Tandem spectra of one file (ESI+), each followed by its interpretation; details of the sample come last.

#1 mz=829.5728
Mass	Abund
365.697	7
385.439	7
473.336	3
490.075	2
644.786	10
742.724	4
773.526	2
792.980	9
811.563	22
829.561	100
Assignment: Tentative composition C42H83N2NaO10P+. Another ion of the same compound would help confirm this. tR 2779 s.

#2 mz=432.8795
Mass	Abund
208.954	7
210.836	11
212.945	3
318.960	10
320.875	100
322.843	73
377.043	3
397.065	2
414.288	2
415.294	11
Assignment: Likely inorganic or metal-containing ion. Confidence 0.65. tR 2421 s.

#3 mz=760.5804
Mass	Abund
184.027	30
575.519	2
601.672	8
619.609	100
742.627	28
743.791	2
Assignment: Tentative composition C42H83NO8P+. This scan alone may not settle the call. tR 2549 s.

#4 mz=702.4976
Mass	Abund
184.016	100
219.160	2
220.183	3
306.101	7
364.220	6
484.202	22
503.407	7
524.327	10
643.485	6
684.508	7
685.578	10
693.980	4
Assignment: Tentative formulas, best first: C38H72NO8S+ (score 0.14, explains 55%). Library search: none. tR 2651 s.

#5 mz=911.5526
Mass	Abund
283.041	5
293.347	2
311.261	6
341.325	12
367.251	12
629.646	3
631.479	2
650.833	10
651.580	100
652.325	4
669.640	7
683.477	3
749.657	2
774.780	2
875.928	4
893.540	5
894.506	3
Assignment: Tentative composition C52H79O13+. Another ion of the same compound would help confirm this. tR 2985 s.

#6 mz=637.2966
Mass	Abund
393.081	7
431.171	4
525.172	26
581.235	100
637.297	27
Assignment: Mass differences fit C4H8 to 581.235. Tentative formulas, best first: C34H46NaO10+ (score 0.11, explains 100%). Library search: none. tR 2369 s.

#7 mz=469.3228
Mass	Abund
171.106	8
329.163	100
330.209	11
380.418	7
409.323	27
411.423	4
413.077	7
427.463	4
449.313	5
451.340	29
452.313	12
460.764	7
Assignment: Tentative formulas, best first: C32H41N2O+ (score 0.12, explains 42%). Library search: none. tR 2717 s.

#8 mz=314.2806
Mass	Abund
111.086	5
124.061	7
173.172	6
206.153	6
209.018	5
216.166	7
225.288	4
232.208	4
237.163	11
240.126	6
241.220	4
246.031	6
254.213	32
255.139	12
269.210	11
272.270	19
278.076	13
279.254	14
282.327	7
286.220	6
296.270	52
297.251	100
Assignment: Tentative composition C17H36N3O2+. tR 2436 s.

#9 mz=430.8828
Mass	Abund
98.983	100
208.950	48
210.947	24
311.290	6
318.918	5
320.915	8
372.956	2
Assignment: Likely inorganic or metal-containing ion. Confidence 0.80. tR 2457 s.

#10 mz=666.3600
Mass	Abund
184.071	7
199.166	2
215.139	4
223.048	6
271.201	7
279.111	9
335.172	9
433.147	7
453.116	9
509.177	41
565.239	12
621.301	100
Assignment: Mass differences fit C2H7N to 621.301. Tentative formulas, best first: C33H52N3O11+ (score 0.08, explains 89%). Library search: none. tR 2330 s.

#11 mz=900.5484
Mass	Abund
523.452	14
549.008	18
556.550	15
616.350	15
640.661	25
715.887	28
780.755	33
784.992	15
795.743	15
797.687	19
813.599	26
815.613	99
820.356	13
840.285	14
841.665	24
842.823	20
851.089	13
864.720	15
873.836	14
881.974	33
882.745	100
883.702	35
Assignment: Tentative composition C50H78NO13+. Some main peaks are unassigned, so the spectrum may be mixed. tR 2509 s.

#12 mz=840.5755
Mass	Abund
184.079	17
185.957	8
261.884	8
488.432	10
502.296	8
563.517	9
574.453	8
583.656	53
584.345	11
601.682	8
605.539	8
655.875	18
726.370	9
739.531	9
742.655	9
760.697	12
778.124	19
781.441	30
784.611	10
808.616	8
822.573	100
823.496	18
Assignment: Tentative composition C46H83NO10P+. tR 2987 s.

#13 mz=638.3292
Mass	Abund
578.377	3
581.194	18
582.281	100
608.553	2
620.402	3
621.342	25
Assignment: Tentative formulas, best first: C29H53NO12P+ (score 0.13, explains 45%). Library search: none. tR 2367 s.

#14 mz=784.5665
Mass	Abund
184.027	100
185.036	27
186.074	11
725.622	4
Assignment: Tentative composition C44H81NO8P+. What was isolated is the M+2 isotope of that ion. tR 3093 s.

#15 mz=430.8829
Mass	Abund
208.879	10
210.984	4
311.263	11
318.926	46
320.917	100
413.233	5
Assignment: Likely inorganic or metal-containing ion. This scan alone may not settle the call. Confidence 0.78. tR 2527 s.

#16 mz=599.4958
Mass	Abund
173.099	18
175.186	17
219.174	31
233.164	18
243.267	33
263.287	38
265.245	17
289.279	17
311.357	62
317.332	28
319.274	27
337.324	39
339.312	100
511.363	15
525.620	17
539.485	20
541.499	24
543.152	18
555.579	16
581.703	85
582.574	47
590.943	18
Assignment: No formula scored well. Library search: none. tR 2599 s.

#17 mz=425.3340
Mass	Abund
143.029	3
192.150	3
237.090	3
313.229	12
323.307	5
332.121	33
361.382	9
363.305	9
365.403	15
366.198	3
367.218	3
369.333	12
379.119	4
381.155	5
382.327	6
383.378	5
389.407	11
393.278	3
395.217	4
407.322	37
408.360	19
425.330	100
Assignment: Mass differences fit H2O to 407.322, HNCO to 382.327. No formula scored well. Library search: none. tR 2646 s.

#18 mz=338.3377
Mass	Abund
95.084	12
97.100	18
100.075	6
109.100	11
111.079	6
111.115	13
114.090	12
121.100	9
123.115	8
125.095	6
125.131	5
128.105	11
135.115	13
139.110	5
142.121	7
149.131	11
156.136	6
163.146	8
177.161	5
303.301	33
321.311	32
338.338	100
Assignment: Mass differences fit NH3 to 321.311, H2O + NH3 to 303.301. No formula scored well. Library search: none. tR 2415 s.

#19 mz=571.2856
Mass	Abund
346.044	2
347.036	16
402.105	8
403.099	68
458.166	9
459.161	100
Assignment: Tentative formulas, best first: C27H43N2O11+ (score 0.22, explains 85%). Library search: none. tR 2927 s.

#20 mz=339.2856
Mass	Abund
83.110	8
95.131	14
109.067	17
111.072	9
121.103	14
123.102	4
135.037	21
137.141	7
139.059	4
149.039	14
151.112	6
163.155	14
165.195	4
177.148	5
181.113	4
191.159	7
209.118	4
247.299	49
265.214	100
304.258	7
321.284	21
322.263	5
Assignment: Fragments with one fitting formula: 163.155 C6H19N4O+. No formula scored well. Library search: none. tR 2879 s.

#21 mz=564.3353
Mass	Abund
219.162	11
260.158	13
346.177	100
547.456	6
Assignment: Tentative formulas, best first: C31H50NO6S+ (score 0.41, explains 82%). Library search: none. tR 2608 s.

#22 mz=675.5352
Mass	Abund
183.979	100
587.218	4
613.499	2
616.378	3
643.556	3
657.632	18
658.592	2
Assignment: Likely inorganic or metal-containing ion. Confidence 0.65. tR 2704 s.

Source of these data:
Sample origin: Homo sapiens
Mass spectrometer: LTQ Orbitrap Velos
Study design: Human Calu-3 lung cells were infected with pandemic H1N1 influenza virus (Cal04) or mock-infected, and lipids were profiled over a time course. Five biological replicates per condition and time point were collected.
Treatment: pandemic H1N1 influenza virus (Cal04)
Material: cultured lung cells, lipid extract
Strain: Calu-3
Method: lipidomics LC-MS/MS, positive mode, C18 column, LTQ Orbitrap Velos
Time: 7 h
Extract: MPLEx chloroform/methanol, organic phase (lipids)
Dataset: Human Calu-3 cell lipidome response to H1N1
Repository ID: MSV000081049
